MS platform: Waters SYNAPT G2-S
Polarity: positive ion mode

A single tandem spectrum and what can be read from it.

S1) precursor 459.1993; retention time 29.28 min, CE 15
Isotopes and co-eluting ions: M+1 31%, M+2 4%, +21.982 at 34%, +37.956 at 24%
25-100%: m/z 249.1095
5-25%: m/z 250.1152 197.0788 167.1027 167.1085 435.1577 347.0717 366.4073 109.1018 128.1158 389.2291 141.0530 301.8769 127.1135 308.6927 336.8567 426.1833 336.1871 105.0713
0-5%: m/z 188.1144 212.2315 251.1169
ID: By mass alone: 128.1158 C6H14N3+, 109.1018 C8H13+. Formula: undetermined. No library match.
